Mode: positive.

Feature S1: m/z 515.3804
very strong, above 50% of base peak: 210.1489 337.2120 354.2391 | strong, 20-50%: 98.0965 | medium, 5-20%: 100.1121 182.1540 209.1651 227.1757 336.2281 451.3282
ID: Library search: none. No formula scored well. By mass alone: 100.1121 C6H14N+, 98.0965 C6H12N+. Observed at 5.4 min.

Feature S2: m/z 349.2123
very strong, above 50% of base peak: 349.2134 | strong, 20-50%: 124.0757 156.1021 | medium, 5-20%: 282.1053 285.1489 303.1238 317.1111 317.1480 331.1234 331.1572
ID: Tentative composition C19H29N2O4+. Estimated probability 0.50. Observed at 5.0 min.
Peak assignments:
- 124.0757 C7H10NO+
- 156.1021 C8H14NO2+ loss of C11H15NO2
- 285.1489 C18H21O3+ loss of CH8N2O
- 349.2134 C19H29N2O4+ (precursor)

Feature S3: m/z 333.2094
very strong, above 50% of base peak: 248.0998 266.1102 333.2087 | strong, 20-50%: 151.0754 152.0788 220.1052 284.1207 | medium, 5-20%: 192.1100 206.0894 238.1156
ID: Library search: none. No formula scored well. Observed at 5.9 min.

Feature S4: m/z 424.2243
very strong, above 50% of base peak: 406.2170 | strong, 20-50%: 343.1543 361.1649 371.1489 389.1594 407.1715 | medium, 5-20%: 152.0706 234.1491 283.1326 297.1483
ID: Tentative composition C23H35ClNO4+. This scan alone may not settle the call. Observed at 5.8 min.

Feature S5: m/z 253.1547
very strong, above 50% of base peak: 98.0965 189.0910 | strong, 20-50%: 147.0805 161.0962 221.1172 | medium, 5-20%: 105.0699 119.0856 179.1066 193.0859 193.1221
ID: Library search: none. Formula candidates: C13H21N2O3+ 0.69. If right, neutral C13H20N2O3, [M+H]+. Assuming C13H21N2O3+: fragment formulas: 193.1221 C12H17O2+, 193.0859 C11H13O3+, 189.0910 C12H13O2+, 179.1066 C11H15O2+, 161.0962 C11H13O+, 147.0805 C10H11O+, 119.0856 C9H11+, 105.0699 C8H9+, 98.0965 C6H12N+. Observed at 5.2 min.

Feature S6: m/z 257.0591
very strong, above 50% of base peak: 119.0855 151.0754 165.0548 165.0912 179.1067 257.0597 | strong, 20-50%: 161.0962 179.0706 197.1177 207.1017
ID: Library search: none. No formula scored well. By mass alone: 165.0912 C10H13O2+, 119.0855 C9H11+. Observed at 6.0 min.

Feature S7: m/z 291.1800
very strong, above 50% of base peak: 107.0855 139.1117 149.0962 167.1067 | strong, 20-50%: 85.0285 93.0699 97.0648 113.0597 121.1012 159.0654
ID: Ion C14H27O6+, likely [M+H]+ of C14H26O6; structure open. Estimated probability 0.88. Observed at 5.7 min.
Peak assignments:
- 85.0285 C4H5O2+
- 93.0699 C7H9+ loss of C7H18O6
- 97.0648 C6H9O+ loss of C8H18O5
- 107.0855 C8H11+ loss of C6H16O6
- 113.0597 C6H9O2+ loss of C8H18O4
- 121.1012 C9H13+ loss of C5H14O6
- 139.1117 C9H15O+ loss of C5H12O5
- 149.0962 C10H13O+ loss of C4H14O5
- 159.0654 C7H11O4+ loss of C7H16O2

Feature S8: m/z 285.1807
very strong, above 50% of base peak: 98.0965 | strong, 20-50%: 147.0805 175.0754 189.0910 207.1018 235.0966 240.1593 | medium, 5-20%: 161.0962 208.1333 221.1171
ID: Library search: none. Formula candidates: C14H25N2O4+ 0.41. Precursor loses CH3NO to 240.1593. By mass alone: 98.0965 C6H12N+. Observed at 5.2 min.

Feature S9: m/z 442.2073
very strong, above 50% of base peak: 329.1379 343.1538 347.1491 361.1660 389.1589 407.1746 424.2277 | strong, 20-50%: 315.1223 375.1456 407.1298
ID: Ion C21H32NO9+, likely [M+NH4]+ of C21H28O9; structure open. Estimated probability 0.94. Observed at 5.7 min.
Peak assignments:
- 315.1223 C18H19O5+ loss of C3H13NO4
- 329.1379 C19H21O5+ loss of C2H11NO4
- 343.1538 C20H23O5+ loss of CH9NO4
- 347.1491 C19H23O6+ loss of C2H9NO3
- 361.1660 C20H25O6+ loss of CH7NO3
- 389.1589 C21H25O7+ loss of 2 H2O + NH3

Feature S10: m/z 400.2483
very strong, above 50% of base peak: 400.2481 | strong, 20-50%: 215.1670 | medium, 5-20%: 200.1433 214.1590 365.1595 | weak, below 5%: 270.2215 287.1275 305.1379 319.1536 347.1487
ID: Tentative composition C24H34NO4+. Estimated probability 0.90. Observed at 5.7 min.
Peak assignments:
- 200.1433 C14H18N+
- 214.1590 C15H20N+ loss of C9H14O4
- 215.1670 C15H21N+•
- 270.2215 C19H28N+ loss of C5H6O4
- 287.1275 C17H19O4+ loss of C7H15N
- 400.2481 C24H34NO4+ (precursor)

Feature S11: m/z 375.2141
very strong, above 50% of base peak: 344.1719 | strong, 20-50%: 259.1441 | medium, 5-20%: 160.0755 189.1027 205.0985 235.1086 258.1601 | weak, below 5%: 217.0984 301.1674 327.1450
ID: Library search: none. No formula scored well. Precursor loses CH5N to 344.1719. Observed at 5.0 min.

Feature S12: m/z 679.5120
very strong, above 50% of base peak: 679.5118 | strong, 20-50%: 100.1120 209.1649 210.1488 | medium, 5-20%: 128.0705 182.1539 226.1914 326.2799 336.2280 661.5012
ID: [M+H]+ of C36H66N6O6; a weak lead is O=C1CCCCC(=O)NCCCCCCNC(=O)CCCCC(=O)NCCCCCCNC(=O)CCCCC(=O)NCCCCCCN1 or something close to it. Estimated probability 0.51. Observed at 5.4 min.
Peak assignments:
- 100.1120 C6H14N+
- 128.0705 C6H10NO2+
- 182.1539 C11H20NO+
- 209.1649 C12H21N2O+
- 210.1488 C12H20NO2+
- 226.1914 C12H24N3O+
- 326.2799 C18H36N3O2+
- 336.2280 C18H30N3O3+
- 661.5012 C36H65N6O5+ loss of H2O
- 679.5118 C36H67N6O6+ (precursor)
Chance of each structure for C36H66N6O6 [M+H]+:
- O=C1CCCCC(=O)NCCCCCCNC(=O)CCCCC(=O)NCCCCCCNC(=O)CCCCC(=O)NCCCCCCN1, p=35%
- none of these, p=65%

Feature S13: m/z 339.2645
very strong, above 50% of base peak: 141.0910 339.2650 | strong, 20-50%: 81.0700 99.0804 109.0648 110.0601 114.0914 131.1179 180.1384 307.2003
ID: Tentative composition C19H35N2O3+. Estimated probability 0.72. Observed at 5.1 min.
Peak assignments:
- 81.0700 C6H9+
- 99.0804 C6H11O+
- 109.0648 C7H9O+
- 110.0601 C6H8NO+
- 114.0914 C6H12NO+
- 131.1179 C6H15N2O+
- 141.0910 C8H13O2+ loss of C11H22N2O
- 180.1384 C11H18NO+ loss of C8H17NO2
- 339.2650 C19H35N2O3+ (precursor)

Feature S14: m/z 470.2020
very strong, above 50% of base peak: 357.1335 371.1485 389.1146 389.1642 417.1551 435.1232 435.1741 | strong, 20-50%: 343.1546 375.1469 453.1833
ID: Ion C22H32NO10+, likely [M+NH4]+ of C22H28O10; structure open. This scan alone may not settle the call. Estimated probability 0.82. Observed at 4.9 min.
Peak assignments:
- 343.1546 C20H23O5+ loss of C2H9NO5
- 357.1335 C20H21O6+ loss of C2H11NO4
- 371.1485 C21H23O6+ loss of CH9NO4
- 417.1551 C22H25O8+ loss of 2 H2O + NH3

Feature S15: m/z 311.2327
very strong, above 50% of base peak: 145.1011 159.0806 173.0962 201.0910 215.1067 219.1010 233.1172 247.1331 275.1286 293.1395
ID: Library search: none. No formula scored well. Observed at 5.2 min.

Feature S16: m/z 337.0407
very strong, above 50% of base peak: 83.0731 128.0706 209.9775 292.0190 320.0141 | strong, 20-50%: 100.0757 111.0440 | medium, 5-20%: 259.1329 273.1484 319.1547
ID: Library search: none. Formula candidates: C8H15N2NaO9P+ 0.59; C15H14ClN2O3S+ 0.38. If right, neutral C8H15N2O9P, [M+Na]+. Assuming C8H15N2NaO9P+: assigned ions: 320.0141 C8H12NNaO9P+, 292.0190 C7H12NNaO8P+, 209.9775 C2H6NNaO7P+, 128.0706 C6H10NO2+, 111.0440 C6H7O2+, 100.0757 C5H10NO+. Precursor loses NH3 to 320.0141, CH3NO to 292.0190. Observed at 5.6 min.

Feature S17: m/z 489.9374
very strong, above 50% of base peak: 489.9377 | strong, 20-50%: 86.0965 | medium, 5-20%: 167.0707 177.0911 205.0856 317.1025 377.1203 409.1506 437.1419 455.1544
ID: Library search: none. No formula scored well. By mass alone: 167.0707 C9H11O3+, 86.0965 C5H12N+. Commonly read as 86.0965 (leucine or isoleucine immonium), though other structures fit. Observed at 5.2 min.

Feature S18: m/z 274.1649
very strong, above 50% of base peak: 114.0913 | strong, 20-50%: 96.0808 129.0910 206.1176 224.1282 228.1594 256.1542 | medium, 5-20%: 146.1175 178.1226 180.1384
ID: [M+H]+ of C13H23NO5; best candidate, uncertain: 6-[(6-methoxy-6-oxohexyl)amino]-6-oxohexanoic acid, COC(=O)CCCCCNC(=O)CCCCC(=O)O. Likely class: Fatty Acyls. Estimated probability 0.67. Observed at 4.9 min.
Peak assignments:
- 96.0808 C6H10N+ loss of C7H14O5
- 114.0913 C6H12NO+ loss of C7H12O4
- 129.0910 C7H13O2+ loss of C6H11NO3
- 146.1175 C7H16NO2+ loss of C6H8O3
- 178.1226 C11H16NO+ loss of C2H8O4
- 180.1384 C11H18NO+ loss of C2H6O4
- 206.1176 C12H16NO2+ loss of CH8O3
- 224.1282 C12H18NO3+ loss of CH6O2
- 228.1594 C12H22NO3+ loss of CH2O2
- 256.1542 C13H22NO4+ loss of H2O
Chance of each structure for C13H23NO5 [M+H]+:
- 6-[(6-methoxy-6-oxohexyl)amino]-6-oxohexanoic acid, COC(=O)CCCCCNC(=O)CCCCC(=O)O, p=67%
- none of these, p=33%

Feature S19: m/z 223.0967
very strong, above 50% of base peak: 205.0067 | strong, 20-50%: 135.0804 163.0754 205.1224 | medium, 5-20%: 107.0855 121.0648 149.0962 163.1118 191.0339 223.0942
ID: The ion is C12H15O4+. Some main peaks are unassigned, so the spectrum may be mixed. Observed at 6.0 min.

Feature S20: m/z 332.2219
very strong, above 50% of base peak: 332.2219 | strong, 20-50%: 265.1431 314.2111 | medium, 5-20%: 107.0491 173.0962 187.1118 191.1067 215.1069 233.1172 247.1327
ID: Tentative composition C20H30NO3+. Estimated probability 0.84. Observed at 6.1 min.
Peak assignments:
- 107.0491 C7H7O+
- 173.0962 C12H13O+ loss of C8H17NO2
- 187.1118 C13H15O+ loss of C7H15NO2
- 191.1067 C12H15O2+ loss of C8H15NO
- 215.1069 C14H15O2+ loss of C6H15NO
- 233.1172 C14H17O3+ loss of C6H13N
- 247.1327 C15H19O3+ loss of C5H11N
- 314.2111 C20H28NO2+ loss of H2O
- 332.2219 C20H30NO3+ (precursor)

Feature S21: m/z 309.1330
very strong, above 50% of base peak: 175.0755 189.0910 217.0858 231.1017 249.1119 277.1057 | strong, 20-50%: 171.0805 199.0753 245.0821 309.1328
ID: Ion C16H21O6+, likely [M+H]+ of C16H20O6; structure open. Estimated probability 0.80. Observed at 6.1 min.
Peak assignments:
- 171.0805 C12H11O+ loss of C4H10O5
- 175.0755 C11H11O2+ loss of C5H10O4
- 189.0910 C12H13O2+ loss of C4H8O4
- 199.0753 C13H11O2+ loss of C3H10O4
- 217.0858 C13H13O3+ loss of C3H8O3
- 231.1017 C14H15O3+ loss of C2H6O3
- 249.1119 C14H17O4+ loss of C2H4O2
- 309.1328 C16H21O6+ (precursor)

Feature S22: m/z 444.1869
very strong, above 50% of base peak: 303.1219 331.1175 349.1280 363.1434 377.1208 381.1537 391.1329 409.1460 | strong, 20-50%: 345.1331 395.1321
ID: The ion is C20H30NO10+. Estimated probability 1.00. Observed at 5.5 min.
Peak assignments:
- 303.1219 C17H19O5+ loss of C3H11NO5
- 331.1175 C18H19O6+ loss of C2H11NO4
- 345.1331 C19H21O6+ loss of CH9NO4
- 349.1280 C18H21O7+ loss of C2H9NO3
- 363.1434 C19H23O7+ loss of CH7NO3
- 381.1537 C19H25O8+ loss of CH5NO2

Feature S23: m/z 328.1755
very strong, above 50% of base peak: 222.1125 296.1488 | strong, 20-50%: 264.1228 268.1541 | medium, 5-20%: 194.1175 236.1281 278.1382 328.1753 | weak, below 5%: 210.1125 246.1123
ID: Ion C16H26NO6+, likely [M+H]+ of C16H25NO6; structure open. Estimated probability 0.88. Observed at 5.5 min.
Peak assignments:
- 194.1175 C11H16NO2+ loss of C5H10O4
- 222.1125 C12H16NO3+ loss of C4H10O3
- 236.1281 C13H18NO3+ loss of C3H8O3
- 246.1123 C14H16NO3+ loss of C2H10O3
- 264.1228 C14H18NO4+ loss of C2H8O2
- 268.1541 C14H22NO4+ loss of C2H4O2
- 278.1382 C15H20NO4+ loss of CH6O2
- 296.1488 C15H22NO5+ loss of CH4O
- 328.1753 C16H26NO6+ (precursor)

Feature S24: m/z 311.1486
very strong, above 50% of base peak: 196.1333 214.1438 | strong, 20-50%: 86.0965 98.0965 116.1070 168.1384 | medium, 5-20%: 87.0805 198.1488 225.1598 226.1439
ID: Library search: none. No formula scored well. By mass alone: 168.1384 C10H18NO+, 116.1070 C6H14NO+, 98.0965 C6H12N+, 87.0805 C5H11O+, 86.0965 C5H12N+. Commonly read as 86.0965 (leucine or isoleucine immonium), though other structures fit. Observed at 5.1 min.

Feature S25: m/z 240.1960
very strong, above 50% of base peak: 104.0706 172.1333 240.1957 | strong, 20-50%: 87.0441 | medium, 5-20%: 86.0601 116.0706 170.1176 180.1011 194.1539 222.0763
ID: Ion C14H26NO2+, likely [M+H]+ of C14H25NO2; structure open. Estimated probability 0.88. Observed at 5.0 min.
Peak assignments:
- 86.0601 C4H8NO+ loss of C10H18O
- 87.0441 C4H7O2+ loss of C10H19N
- 104.0706 C4H10NO2+ loss of C10H16
- 116.0706 C5H10NO2+ loss of C9H16
- 170.1176 C9H16NO2+ loss of C5H10
- 172.1333 C9H18NO2+ loss of C5H8
- 194.1539 C12H20NO+ loss of C2H6O
- 240.1957 C14H26NO2+ (precursor)
Chance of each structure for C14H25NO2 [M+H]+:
- CC(C)=CCN(CC=C(C)C)CCCC(=O)O (in silico), p=11%
- none of these, p=89%

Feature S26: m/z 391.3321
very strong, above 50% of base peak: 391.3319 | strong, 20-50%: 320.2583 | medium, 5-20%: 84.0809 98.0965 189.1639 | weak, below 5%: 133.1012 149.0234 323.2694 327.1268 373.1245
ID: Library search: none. Formula candidates: C24H43N2O2+ 0.59. If right, neutral C24H42N2O2, [M+H]+. Assuming C24H43N2O2+: main product ions: 323.2694 C19H35N2O2+, 320.2583 C20H34NO2+, 189.1639 C14H21+, 133.1012 C10H13+, 98.0965 C6H12N+, 84.0809 C5H10N+. Precursor loses C5H8 to 323.2694. Observed at 4.9 min.

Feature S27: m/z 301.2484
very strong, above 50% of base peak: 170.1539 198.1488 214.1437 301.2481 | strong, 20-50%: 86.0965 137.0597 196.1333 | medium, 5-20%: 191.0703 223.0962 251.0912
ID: Ion C16H33N2O3+, likely [M+H]+ of C16H32N2O3; structure open. Likely class: Fatty Acyls. This scan alone may not settle the call. Estimated probability 0.87. Observed at 5.6 min.
Peak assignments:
- 86.0965 C5H12N+
- 137.0597 C8H9O2+ loss of C8H24N2O
- 170.1539 C10H20NO+ loss of C6H13NO2
- 198.1488 C11H20NO2+ loss of C5H13NO
- 214.1437 C11H20NO3+ loss of C5H13N
- 301.2481 C16H33N2O3+ (precursor)
Chance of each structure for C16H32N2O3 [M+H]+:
- CCCCCNC(=O)CCCCC(=O)NCCCCCO (in silico), p=14%
- none of these, p=86%

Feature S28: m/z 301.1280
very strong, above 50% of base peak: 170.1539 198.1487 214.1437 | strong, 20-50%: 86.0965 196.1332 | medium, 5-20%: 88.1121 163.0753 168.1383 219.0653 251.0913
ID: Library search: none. No formula scored well. By mass alone: 88.1121 C5H14N+, 86.0965 C5H12N+. Commonly read as 86.0965 (leucine or isoleucine immonium), though other structures fit. Observed at 5.6 min.

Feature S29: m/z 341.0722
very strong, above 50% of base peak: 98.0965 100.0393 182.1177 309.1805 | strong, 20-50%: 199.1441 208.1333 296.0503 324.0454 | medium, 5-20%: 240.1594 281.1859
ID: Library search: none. No formula scored well. Precursor loses NH3 to 324.0454, CH3NO to 296.0503. By mass alone: 100.0393 C4H6NO2+, 98.0965 C6H12N+. Observed at 5.8 min.

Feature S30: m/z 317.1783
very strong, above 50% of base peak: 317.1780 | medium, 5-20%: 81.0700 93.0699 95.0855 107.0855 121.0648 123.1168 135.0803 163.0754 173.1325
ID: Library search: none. Formula candidates: C16H29O4S+ 0.51. If right, neutral C16H28O4S, [M+H]+. Assuming C16H29O4S+: main product ions: 173.1325 C13H17+, 163.0754 C10H11O2+, 135.0803 C9H11O+, 123.1168 C9H15+, 121.0648 C8H9O+, 107.0855 C8H11+, 95.0855 C7H11+, 93.0699 C7H9+, 81.0700 C6H9+. Observed at 4.9 min.

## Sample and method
Source given for the study: environmental samples
Instrument: Q Exactive
Preparation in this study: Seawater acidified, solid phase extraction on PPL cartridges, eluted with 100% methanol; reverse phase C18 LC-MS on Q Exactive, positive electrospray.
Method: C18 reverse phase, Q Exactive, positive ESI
Extract: solid phase extraction (PPL), methanol
Material: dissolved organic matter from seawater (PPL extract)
Study: Lab ETNP 2017 and 2018
Accession: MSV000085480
